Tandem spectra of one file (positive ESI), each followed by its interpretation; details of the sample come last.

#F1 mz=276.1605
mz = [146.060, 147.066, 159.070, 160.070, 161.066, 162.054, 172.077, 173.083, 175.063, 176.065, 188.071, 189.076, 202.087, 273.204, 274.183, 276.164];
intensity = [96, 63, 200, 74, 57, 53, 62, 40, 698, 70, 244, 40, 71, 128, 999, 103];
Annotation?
Best ion formula, uncertain: C16H22NO3+. This scan alone may not settle the call. Observed at 260 s.

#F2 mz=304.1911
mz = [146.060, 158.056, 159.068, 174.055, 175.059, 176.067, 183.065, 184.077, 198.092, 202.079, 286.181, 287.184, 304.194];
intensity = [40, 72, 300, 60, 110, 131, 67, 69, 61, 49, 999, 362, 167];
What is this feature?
Best ion formula, uncertain: C18H26NO3+. This scan alone may not settle the call. Observed at 243 s.
Peaks:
  146.060: C9H8NO+ loss of C9H18O2
  174.055: C10H8NO2+ loss of C8H18O
  286.181: C18H24NO2+ loss of H2O
  304.194: C18H26NO3+ precursor

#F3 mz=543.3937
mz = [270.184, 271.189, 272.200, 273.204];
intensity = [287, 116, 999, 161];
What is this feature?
Best ion formula, uncertain: C36H51N2O2+. Observed at 276 s.
Peaks:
  270.184: C18H24NO+
  272.200: C18H26NO+

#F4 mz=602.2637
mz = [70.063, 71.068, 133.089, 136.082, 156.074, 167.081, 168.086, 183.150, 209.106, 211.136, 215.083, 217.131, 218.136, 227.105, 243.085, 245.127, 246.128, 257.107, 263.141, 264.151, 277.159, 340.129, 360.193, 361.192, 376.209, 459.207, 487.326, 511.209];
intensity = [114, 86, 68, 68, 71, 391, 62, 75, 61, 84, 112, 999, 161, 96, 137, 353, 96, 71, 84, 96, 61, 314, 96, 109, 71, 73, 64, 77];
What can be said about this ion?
Likely formula C29H39N5O7S ([M+H]+, ion C29H40N5O7S+). This scan alone may not settle the call. Observed at 179 s.
Peaks:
  167.081: C8H11N2O2+
  183.150: C10H19N2O+
Possible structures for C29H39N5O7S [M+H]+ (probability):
  CSCCC(NC(=O)C1CCC(=O)N1)C(=O)N1CCCC1C(=O)NC(Cc1ccccc1)C(=O)N1CCCC1C(=O)O (in silico), p=0.18
  none of these, p=0.82

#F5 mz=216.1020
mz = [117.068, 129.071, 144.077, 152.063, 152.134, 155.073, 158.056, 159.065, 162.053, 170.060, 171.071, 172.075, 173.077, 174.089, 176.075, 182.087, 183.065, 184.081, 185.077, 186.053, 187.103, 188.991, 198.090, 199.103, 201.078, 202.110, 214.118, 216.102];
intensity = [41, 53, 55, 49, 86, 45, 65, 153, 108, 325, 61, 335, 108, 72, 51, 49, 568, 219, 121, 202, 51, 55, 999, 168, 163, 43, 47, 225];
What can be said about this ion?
Likely formula C13H13NO2 ([M+H]+, ion C13H14NO2+). Observed at 175 s.
Peaks:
  117.068: C9H9+ loss of C4H5NO2
  129.071: C10H9+ loss of C3H5NO2
  170.060: C11H8NO+ loss of C2H6O
  172.075: C11H10NO+ loss of C2H4O
  174.089: C11H12NO+ loss of C2H2O
  186.053: C11H8NO2+ loss of C2H6
  198.090: C13H12NO+ loss of H2O
  216.102: C13H14NO2+ precursor
Possible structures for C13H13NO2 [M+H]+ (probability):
  O=c1c(CO)cc2cccc3c2n1CCC3, p=0.08
  Bruceolline J, CC1(C)c2[nH]c3ccccc3c2C(=O)C1O, p=0.04
  none of these, p=0.88

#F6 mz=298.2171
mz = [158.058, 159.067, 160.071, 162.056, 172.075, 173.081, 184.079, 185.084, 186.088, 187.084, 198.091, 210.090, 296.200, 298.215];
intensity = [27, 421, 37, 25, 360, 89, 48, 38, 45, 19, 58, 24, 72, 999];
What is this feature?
Likely formula C20H27NO ([M+H]+, ion C20H28NO+). This scan alone may not settle the call. Observed at 276 s.
Peaks:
  172.075: C11H10NO+ loss of C9H18
  198.091: C13H12NO+ loss of C7H16
  298.215: C20H28NO+ precursor
Possible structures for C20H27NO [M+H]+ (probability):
  2-[(Z)-dec-5-enyl]-1-methylquinolin-4-one, CCCCC=CCCCCc1cc(=O)c2ccccc2n1C, p=0.06
  2-[(Z)-undec-4-enyl]-1H-quinolin-4-one, CCCCCCC=CCCCc1cc(=O)c2ccccc2[nH]1, p=0.03
  2-[(Z)-dec-3-enyl]-1-methylquinolin-4-one, CCCCCCC=CCCc1cc(=O)c2ccccc2n1C, p=0.03
  none of these, p=0.88

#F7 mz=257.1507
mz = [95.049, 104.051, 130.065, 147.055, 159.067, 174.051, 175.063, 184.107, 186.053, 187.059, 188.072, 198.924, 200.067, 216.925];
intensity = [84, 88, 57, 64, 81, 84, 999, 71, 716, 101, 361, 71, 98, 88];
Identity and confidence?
Best ion formula, uncertain: C15H22NaO2+. Another ion of the same compound would help confirm this. Some main peaks are unassigned, so the spectrum may be mixed. Observed at 297 s.

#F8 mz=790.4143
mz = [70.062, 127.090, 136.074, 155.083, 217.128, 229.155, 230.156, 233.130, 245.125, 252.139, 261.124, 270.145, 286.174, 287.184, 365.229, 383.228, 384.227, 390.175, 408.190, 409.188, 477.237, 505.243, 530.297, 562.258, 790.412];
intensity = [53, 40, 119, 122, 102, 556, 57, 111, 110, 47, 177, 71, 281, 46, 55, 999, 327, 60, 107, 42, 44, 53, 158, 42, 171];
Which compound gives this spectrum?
Tentatively CCC(C)C(NC(=O)C1CCCN1C(=O)CNC(=O)C1CCCN1C(=O)C(Cc1ccccc1)NC(=O)C1CCCN1C(=O)C(N)Cc1ccc(O)cc1)C(=O)O or a related isomer (C41H55N7O9, [M+H]+). Observed at 185 s.
Peaks:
  155.083: C7H11N2O2+
  229.155: C11H21N2O3+
  245.125: C9H17N4O4+
  261.124: C14H17N2O3+
  790.412: C41H56N7O9+ precursor
Possible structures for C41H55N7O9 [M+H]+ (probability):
  CCC(C)C(NC(=O)C1CCCN1C(=O)CNC(=O)C1CCCN1C(=O)C(Cc1ccccc1)NC(=O)C1CCCN1C(=O)C(N)Cc1ccc(O)cc1)C(=O)O, p=0.69
  none of these, p=0.31

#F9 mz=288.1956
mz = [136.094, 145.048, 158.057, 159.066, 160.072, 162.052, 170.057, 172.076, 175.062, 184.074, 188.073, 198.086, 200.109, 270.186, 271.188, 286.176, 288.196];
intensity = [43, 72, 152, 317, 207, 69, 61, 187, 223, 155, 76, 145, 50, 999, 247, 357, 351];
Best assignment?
Best ion formula, uncertain: C18H26NO2+. This scan alone may not settle the call. Observed at 233 s.
Peaks:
  172.076: C11H10NO+ loss of C7H16O
  200.109: C13H14NO+ loss of C5H12O
  270.186: C18H24NO+ loss of H2O
  288.196: C18H26NO2+ precursor

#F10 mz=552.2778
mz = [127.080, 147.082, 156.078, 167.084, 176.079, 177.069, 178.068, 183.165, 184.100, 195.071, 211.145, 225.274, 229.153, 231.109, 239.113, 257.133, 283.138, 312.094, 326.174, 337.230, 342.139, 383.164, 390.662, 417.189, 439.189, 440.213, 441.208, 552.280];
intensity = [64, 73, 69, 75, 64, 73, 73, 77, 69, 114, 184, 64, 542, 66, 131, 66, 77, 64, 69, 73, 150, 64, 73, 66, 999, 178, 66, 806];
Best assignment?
Best ion formula, uncertain: C27H39N5NaO6+. Another ion of the same compound would help confirm this. Observed at 177 s.
Peaks:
  147.082: C10H11O+
  178.068: C5H9N5NaO+
  195.071: C4H11N4O5+
  439.189: C24H27N2O6+ loss of C3H12N3Na
  552.280: C27H39N5NaO6+ precursor

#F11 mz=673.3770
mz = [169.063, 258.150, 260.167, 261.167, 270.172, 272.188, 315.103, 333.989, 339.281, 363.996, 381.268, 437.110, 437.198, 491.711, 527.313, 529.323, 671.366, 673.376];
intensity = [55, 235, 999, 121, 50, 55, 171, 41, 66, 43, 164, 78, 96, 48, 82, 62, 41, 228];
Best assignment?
Composition C32H58NaO13+; not identified further. This scan alone may not settle the call. Some main peaks are unassigned, so the spectrum may be mixed. Observed at 262 s.

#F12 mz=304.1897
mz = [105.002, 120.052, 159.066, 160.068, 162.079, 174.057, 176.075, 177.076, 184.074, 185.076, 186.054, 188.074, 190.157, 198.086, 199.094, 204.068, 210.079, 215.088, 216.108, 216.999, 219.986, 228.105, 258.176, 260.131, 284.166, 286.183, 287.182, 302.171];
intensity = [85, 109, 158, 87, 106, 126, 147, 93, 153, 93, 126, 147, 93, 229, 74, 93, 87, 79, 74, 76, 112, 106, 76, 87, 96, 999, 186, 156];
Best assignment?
Best ion formula, uncertain: C18H26NO3+. This scan alone may not settle the call. Some main peaks are unassigned, so the spectrum may be mixed. Observed at 218 s.

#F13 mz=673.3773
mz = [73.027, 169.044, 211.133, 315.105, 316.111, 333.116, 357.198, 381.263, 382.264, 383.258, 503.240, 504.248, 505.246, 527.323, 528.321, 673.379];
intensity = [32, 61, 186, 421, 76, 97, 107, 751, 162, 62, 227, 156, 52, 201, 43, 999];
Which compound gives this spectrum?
Tentatively Rha-Rha-C10-C10, CCCCCCCC(CC(=O)O)OC(=O)CC(CCCCCCC)OC1OC(C)C(O)C(O)C1OC1OC(C)C(O)C(O)C1O or a related isomer (C32H58O13, [M+Na]+). Likely class: Fatty Acyls. Observed at 295 s.
Peaks:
  73.027: C3H5O2+
  211.133: C12H19O3+
  503.240: C22H40NaO11+ loss of C10H18O2
  673.379: C32H58NaO13+ precursor
Possible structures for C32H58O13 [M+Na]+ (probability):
  Rha-Rha-C10-C10, CCCCCCCC(CC(=O)O)OC(=O)CC(CCCCCCC)OC1OC(C)C(O)C(O)C1OC1OC(C)C(O)C(O)C1O, p=0.64
  CCCCCCCC(CC(=O)O)OC(=O)CC(CCCCCCC)OC1OC(C)C(O)C(OC2OC(C)C(O)C(O)C2O)C1O, p=0.06
  CCCCCCCC(CC(=O)O)OC(=O)CC(CCCCCCC)OC1(OC2OC(C)C(O)C(O)C2O)COC(C)C(O)C1O, p=0.05
  CCCCCC(C)C(CC(=O)O)OC(=O)CC(OC1OC(C)C(O)C(O)C1OC1OC(C)C(O)C(O)C1O)C(C)CCCCC, p=0.04
  none of these, p=0.21

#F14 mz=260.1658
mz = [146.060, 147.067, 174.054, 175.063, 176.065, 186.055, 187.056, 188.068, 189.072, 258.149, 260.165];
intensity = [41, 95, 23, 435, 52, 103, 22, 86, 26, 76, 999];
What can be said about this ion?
Likely formula C16H21NO2 ([M+H]+, ion C16H22NO2+). Observed at 264 s.
Peaks:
  146.060: C9H8NO+ loss of C7H14O
  174.054: C10H8NO2+ loss of C6H14
  260.165: C16H22NO2+ precursor
Possible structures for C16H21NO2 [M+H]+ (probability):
  2-heptyl-3-hydroxy-4(1H)-Quinolone, CCCCCCCc1nc2ccccc2c(O)c1O, p=0.39
  none of these, p=0.61

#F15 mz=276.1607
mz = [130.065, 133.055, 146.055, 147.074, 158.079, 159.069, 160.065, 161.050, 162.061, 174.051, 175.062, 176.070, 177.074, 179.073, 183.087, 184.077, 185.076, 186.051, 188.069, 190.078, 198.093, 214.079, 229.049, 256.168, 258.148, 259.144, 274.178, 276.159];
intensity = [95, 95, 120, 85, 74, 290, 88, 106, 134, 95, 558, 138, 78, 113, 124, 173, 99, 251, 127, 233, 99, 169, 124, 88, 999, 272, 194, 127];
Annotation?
Best ion formula, uncertain: C16H22NO3+. Observed at 206 s.
Peaks:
  130.065: C9H8N+ loss of C7H14O3
  176.070: C10H10NO2+ loss of C6H12O
  188.069: C11H10NO2+ loss of C5H12O
  198.093: C13H12NO+ loss of C3H10O2
  258.148: C16H20NO2+ loss of H2O
  276.159: C16H22NO3+ precursor

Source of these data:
Sample origin: Pseudomonas aeruginosa
Instrument: microTOF LC
Study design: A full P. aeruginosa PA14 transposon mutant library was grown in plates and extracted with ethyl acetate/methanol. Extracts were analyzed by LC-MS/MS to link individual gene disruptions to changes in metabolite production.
Strain: PA14
Genotype: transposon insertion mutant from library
Extract: ethyl acetate/methanol
Project: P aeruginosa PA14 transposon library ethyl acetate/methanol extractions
Keywords: proteomics
